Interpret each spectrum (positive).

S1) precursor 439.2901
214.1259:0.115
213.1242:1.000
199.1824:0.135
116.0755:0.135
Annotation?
[M+H]+ of C22H38N4O5; a weak lead is CCC(C)C(N)C(=O)NC(CC(C)C)C(=O)N1CCCC1C(=O)N1CCCC1C(=O)O or something close to it. Class: Polypeptides. Estimated probability 0.51. RT = 2.8 min.
Chance of each structure for C22H38N4O5 [M+H]+: CCC(C)C(N)C(=O)NC(CC(C)C)C(=O)N1CCCC1C(=O)N1CCCC1C(=O)O (0.15); CCC(C)C(NC(=O)C(N)CC(C)C)C(=O)N1CCCC1C(=O)N1CCCC1C(=O)O (in silico) (0.06); CC(C)CC(N)C(=O)NC(CC(C)C)C(=O)N1CCCC1C(=O)N1CCCC1C(=O)O (in silico) (0.05); CCC(C)C(N)C(=O)NC(C(=O)N1CCCC1C(=O)N1CCCC1C(=O)O)C(C)CC (in silico) (0.04); other (0.70)
Fragment ions: 199.1824 C11H23N2O+; 213.1242 C10H17N2O3+

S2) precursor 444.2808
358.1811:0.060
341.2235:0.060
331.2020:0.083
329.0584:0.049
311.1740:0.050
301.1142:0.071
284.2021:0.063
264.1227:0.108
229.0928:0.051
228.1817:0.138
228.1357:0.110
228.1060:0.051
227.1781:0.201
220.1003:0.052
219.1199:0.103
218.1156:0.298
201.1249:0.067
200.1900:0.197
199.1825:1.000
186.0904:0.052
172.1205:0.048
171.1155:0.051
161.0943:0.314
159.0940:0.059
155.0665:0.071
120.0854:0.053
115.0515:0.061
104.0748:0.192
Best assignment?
Tentative composition C20H38N5O6+. Estimated probability 0.56. RT = 2.7 min.
Fragment ions: 115.0515 C4H7N2O2+; 155.0665 C3H11N2O5+; 172.1205 C6H14N5O+; 199.1825 C11H23N2O+; 201.1249 C9H17N2O3+; 218.1156 C8H16N3O4+; 227.1781 C12H23N2O2+; 228.1357 C10H18N3O3+; 228.1817 C10H22N5O+; 229.0928 C8H13N4O4+; 301.1142 C11H17N4O6+; 311.1740 C14H23N4O4+

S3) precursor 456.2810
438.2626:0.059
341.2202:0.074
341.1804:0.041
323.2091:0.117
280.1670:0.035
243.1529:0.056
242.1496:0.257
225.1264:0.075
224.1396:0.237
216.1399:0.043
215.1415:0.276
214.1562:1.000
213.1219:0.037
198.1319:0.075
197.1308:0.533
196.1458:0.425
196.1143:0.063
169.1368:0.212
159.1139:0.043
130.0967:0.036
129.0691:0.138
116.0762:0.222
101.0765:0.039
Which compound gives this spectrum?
[M+H]+ of C21H37N5O6; a weak lead is Gln-Leu-Val-Pro, CC(C)CC(NC(=O)C(N)CCC(N)=O)C(=O)NC(C(=O)N1CCCC1C(=O)O)C(C)C or something close to it. Estimated probability 0.51. RT = 2.8 min.
Chance of each structure for C21H37N5O6 [M+H]+: Gln-Leu-Val-Pro, CC(C)CC(NC(=O)C(N)CCC(N)=O)C(=O)NC(C(=O)N1CCCC1C(=O)O)C(C)C (0.23); CCC(C)C(NC(=O)C(N)CCC(N)=O)C(=O)NC(C(=O)N1CCCC1C(=O)O)C(C)C (in silico) (0.06); other (0.71)
Fragment ions: 159.1139 C7H15N2O2+; 196.1143 C14H14N+; 196.1458 C10H18N3O+; 197.1308 C10H17N2O2+; 214.1562 C10H20N3O2+; 215.1415 C10H19N2O3+; 216.1399 C14H18NO+; 224.1396 C11H18N3O2+; 242.1496 C11H20N3O3+; 323.2091 C16H27N4O3+; 341.2202 C16H29N4O4+

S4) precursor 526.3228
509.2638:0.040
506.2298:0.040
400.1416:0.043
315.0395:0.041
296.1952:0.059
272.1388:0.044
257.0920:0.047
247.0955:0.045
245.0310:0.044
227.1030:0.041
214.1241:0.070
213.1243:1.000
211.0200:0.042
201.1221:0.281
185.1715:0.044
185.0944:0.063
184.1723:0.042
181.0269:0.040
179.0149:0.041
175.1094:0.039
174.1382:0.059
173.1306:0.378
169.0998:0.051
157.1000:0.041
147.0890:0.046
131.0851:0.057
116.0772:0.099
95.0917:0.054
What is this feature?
Ion C25H44N5O7+, likely [M+H]+ of C25H43N5O7; structure open. Class: Polypeptides. This scan alone may not settle the call. Estimated probability 0.78. RT = 3.2 min.
Fragment ions: 147.0890 C4H11N4O2+; 213.1243 C10H17N2O3+; 214.1241 C14H16NO+; 227.1030 C10H15N2O4+; 296.1952 C10H26N5O5+

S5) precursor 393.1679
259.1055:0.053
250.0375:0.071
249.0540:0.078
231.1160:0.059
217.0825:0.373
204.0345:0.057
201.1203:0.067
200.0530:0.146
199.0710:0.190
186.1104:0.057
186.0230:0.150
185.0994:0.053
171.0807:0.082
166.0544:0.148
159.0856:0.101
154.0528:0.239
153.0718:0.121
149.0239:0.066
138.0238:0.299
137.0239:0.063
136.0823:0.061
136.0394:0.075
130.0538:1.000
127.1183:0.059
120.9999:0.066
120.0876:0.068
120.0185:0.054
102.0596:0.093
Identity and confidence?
Ion C16H29N2O7S+, likely [M+H]+ of C16H28N2O7S; structure open. Estimated probability 0.83. RT = 2.8 min.
Fragment ions: 130.0538 C8H6N2+•; 136.0394 C7H6NO2+; 137.0239 C7H5O3+; 149.0239 C8H5O3+; 154.0528 C10H6N2+•; 159.0856 C8H15OS+; 166.0544 C5H12NO3S+; 171.0807 C12H11O+; 185.0994 C10H17OS+; 186.0230 C7H8NO3S+; 199.0710 C8H11N2O4+; 200.0530 C12H10NS+; 204.0345 C7H10NO4S+; 217.0825 C8H13N2O5+; 231.1160 C10H19N2O2S+; 249.0540 C8H13N2O5S+

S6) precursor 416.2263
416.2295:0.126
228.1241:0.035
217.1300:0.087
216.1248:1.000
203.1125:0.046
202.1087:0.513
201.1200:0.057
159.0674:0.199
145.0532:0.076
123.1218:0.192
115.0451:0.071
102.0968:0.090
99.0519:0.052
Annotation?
Ion C20H34NO8+, likely [M+H]+ of C20H33NO8; structure open. This scan alone may not settle the call. Estimated probability 0.88. RT = 2.8 min.
Fragment ions: 202.1087 C9H16NO4+; 216.1248 C10H18NO4+; 416.2295 precursor

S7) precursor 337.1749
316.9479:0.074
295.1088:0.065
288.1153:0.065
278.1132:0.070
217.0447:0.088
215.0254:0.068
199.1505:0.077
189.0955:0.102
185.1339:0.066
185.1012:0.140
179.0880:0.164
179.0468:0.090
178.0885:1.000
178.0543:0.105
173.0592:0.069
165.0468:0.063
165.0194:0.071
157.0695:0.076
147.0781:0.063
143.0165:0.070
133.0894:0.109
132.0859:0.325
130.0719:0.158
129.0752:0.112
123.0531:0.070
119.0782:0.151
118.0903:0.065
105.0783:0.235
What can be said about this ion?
Tentative composition C17H25N2O5+. Some main peaks are unassigned, so the spectrum may be mixed. RT = 2.9 min

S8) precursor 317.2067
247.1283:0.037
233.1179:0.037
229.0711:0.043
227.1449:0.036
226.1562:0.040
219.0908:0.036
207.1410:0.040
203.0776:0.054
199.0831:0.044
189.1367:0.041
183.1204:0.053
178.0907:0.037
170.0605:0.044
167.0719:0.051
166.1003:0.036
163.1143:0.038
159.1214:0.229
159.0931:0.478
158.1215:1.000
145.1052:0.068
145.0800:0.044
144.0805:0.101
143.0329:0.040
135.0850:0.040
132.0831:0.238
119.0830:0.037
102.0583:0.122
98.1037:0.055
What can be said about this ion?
Ion formula C15H29N2O5+; adduct and structure open. This scan alone may not settle the call. Some main peaks are unassigned, so the spectrum may be mixed. RT = 3.2 min

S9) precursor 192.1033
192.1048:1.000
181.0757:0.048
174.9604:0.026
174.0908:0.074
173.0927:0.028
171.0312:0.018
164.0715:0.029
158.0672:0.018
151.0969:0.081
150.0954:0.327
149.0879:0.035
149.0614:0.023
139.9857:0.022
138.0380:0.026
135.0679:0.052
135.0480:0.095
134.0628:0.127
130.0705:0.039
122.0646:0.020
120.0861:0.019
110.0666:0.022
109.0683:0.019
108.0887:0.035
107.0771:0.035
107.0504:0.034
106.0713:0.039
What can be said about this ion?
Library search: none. No confident formula. Low-mass fragments fit 107.0504 C7H7O+. RT = 2.4 min

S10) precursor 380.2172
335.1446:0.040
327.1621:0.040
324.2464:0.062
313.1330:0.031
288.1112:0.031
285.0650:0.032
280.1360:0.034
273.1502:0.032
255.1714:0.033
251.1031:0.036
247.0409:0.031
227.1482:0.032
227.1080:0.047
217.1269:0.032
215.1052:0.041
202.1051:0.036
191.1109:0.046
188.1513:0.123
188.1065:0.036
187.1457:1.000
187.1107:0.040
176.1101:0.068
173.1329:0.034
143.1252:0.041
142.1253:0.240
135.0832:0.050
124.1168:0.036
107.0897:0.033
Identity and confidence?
Tentative composition C19H30N3O5+. Estimated probability 0.60. RT = 3.0 min.
Fragment ions: 187.1457 C9H19N2O2+; 215.1052 C9H15N2O4+

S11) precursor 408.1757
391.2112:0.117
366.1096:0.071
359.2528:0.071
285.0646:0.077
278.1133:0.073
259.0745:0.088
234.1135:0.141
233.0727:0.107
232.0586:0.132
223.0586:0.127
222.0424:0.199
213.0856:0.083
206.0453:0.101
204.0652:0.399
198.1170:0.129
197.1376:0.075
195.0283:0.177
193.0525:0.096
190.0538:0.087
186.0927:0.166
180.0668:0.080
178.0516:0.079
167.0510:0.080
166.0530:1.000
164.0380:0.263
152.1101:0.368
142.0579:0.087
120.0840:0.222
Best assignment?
Ion C19H26N3O7+, likely [M+H]+ of C19H25N3O7; structure open. Class: Carboxylic acids and derivatives. This scan alone may not settle the call. Estimated probability 0.78. RT = 3.1 min.
Fragment ions: 166.0530 C11H6N2+•; 167.0510 C12H7O+; 178.0516 C9H8NO3+; 180.0668 C9H10NO3+; 186.0927 C12H12NO+; 195.0283 C7H5N3O4+•; 198.1170 C13H14N2+•; 204.0652 C11H10NO3+; 206.0453 C10H8NO4+; 223.0586 C6H11N2O7+; 232.0586 C7H10N3O6+; 234.1135 C13H16NO3+; 259.0745 C13H11N2O4+; 278.1133 C13H16N3O4+

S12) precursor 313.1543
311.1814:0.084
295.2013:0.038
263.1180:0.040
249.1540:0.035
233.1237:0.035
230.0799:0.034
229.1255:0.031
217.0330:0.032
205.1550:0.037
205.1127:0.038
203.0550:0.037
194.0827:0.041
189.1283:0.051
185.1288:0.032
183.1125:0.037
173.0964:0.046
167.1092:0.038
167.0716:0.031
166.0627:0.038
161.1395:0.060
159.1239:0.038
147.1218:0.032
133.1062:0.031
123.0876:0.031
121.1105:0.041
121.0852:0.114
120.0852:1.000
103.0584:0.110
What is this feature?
Ion C18H21N2O3+, likely [M+H]+ of C18H20N2O3; structure open. Some main peaks are unassigned, so the spectrum may be mixed. RT = 3.1 min

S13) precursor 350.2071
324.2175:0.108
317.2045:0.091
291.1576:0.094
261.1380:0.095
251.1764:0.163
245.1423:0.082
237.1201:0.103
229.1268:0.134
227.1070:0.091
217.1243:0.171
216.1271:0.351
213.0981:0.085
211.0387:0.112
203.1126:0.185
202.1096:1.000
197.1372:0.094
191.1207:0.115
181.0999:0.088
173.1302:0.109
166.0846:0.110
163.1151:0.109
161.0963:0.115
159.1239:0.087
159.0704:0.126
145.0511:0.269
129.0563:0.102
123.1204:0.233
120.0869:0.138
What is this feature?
Ion C18H28N3O4+, likely [M+H]+ of C18H27N3O4; structure open. This scan alone may not settle the call. Estimated probability 0.75. RT = 3.1 min.
Fragment ions: 129.0563 C6H9O3+; 145.0511 C6H9O4+; 161.0963 C11H13O+; 173.1302 C8H17N2O2+; 202.1096 C9H16NO4+; 216.1271 C13H16N2O+•; 217.1243 C14H17O2+; 227.1070 C15H15O2+; 251.1764 C14H23N2O2+

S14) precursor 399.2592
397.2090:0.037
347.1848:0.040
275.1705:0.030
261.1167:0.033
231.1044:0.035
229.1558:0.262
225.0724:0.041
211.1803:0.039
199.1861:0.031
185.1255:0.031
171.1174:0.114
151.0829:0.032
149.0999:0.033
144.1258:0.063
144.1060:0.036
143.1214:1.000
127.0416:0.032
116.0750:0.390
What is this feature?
Ion C19H35N4O5+, likely [M+H]+ of C19H34N4O5; structure open. Some main peaks are unassigned, so the spectrum may be mixed. RT = 3.2 min

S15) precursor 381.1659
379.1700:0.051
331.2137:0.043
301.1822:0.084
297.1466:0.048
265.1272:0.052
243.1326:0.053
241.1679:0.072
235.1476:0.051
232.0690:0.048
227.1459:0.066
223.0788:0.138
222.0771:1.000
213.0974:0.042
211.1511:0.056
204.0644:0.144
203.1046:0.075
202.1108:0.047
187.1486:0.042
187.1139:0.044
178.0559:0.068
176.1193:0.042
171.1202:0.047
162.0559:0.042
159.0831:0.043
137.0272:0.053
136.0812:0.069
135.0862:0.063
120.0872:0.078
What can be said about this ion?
Ion C18H25N2O7+, likely [M+H]+ of C18H24N2O7; structure open. Class: Carboxylic acids and derivatives. This scan alone may not settle the call. Estimated probability 0.73. RT = 3.2 min.
Fragment ions: 162.0559 C9H8NO2+; 187.1139 C13H15O+; 187.1486 C14H19+; 203.1046 C8H15N2O4+; 213.0974 C7H17O7+; 222.0771 C11H12NO4+; 297.1466 C14H21N2O5+

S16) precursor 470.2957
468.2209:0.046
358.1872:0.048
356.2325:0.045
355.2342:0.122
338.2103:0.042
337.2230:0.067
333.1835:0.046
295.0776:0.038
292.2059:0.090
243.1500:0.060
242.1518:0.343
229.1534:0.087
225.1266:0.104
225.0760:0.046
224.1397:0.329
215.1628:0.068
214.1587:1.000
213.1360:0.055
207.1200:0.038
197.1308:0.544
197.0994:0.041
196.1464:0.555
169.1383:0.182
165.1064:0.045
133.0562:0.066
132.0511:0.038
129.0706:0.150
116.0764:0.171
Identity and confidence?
Tentative composition C22H40N5O6+. Estimated probability 0.69. RT = 3.2 min.
Chance of each structure for C22H39N5O6 [M+H]+: Gln-Leu-Leu-Pro, CC(C)CC(NC(=O)C(N)CCC(N)=O)C(=O)NC(CC(C)C)C(=O)N1CCCC1C(=O)O (0.17); other (0.83)
Fragment ions: 129.0706 C10H9+; 196.1464 C10H18N3O+; 197.1308 C10H17N2O2+; 213.1360 C9H17N4O2+; 214.1587 C15H20N+; 224.1397 C11H18N3O2+; 225.0760 C11H13O5+; 225.1266 C14H15N3+•; 242.1518 C11H20N3O3+; 243.1500 C15H19N2O+; 338.2103 C17H28N3O4+; 355.2342 C17H31N4O4+

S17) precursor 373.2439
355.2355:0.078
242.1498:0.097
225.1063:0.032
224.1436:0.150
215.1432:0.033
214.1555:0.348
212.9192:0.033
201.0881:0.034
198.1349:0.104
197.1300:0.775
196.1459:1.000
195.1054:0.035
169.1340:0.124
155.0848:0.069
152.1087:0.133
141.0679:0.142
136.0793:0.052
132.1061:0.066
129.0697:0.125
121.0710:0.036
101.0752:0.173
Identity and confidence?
[M+H]+ of C17H32N4O5; a weak lead is Gln-Leu-Ile, CCC(C)C(NC(=O)C(CC(C)C)NC(=O)C(N)CCC(N)=O)C(=O)O or something close to it. Estimated probability 0.52. RT = 2.9 min.
Chance of each structure for C17H32N4O5 [M+H]+: Gln-Ile-Leu, CCC(C)C(NC(=O)C(N)CCC(N)=O)C(=O)NC(CC(C)C)C(=O)O (0.13); Gln-Leu-Leu, CC(C)CC(NC(=O)C(CC(C)C)NC(=O)C(N)CCC(N)=O)C(=O)O (0.12); Gln-Leu-Ile, CCC(C)C(NC(=O)C(CC(C)C)NC(=O)C(N)CCC(N)=O)C(=O)O (0.08); Gln-Ile-Ile, CCC(C)C(NC(=O)C(NC(=O)C(N)CCC(N)=O)C(C)CC)C(=O)O (0.06); other (0.61)
Fragment ions: 129.0697 C10H9+; 152.1087 C9H14NO+; 169.1340 C9H17N2O+; 196.1459 C10H18N3O+; 197.1300 C10H17N2O2+; 214.1555 C10H20N3O2+; 224.1436 C16H18N+; 242.1498 C11H20N3O3+; 355.2355 C17H31N4O4+

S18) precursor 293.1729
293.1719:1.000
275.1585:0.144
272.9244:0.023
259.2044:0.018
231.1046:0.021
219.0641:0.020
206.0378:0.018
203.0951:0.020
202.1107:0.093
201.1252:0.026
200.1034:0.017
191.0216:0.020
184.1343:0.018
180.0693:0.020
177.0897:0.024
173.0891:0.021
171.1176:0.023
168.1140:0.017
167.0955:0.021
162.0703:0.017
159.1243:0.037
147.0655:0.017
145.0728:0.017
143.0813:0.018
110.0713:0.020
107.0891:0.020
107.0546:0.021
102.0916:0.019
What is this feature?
Tentative composition C15H26NaO4+. This scan alone may not settle the call. RT = 2.8 min

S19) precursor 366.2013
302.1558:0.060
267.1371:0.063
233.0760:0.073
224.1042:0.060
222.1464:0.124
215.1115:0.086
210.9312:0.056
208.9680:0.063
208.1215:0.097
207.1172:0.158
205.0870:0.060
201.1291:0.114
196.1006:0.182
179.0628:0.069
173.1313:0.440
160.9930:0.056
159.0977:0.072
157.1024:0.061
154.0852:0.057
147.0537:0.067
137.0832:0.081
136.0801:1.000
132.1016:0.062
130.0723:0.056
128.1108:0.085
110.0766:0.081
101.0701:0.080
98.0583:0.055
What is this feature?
Tentative composition C18H28N3O5+. RT = 2.7 min

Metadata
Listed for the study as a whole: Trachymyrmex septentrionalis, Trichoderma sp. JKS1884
MS platform: maXis
Extract: dichloromethane:methanol 2:1
Material: fungus garden
Treatment: PBS control
Time: day 4
Title: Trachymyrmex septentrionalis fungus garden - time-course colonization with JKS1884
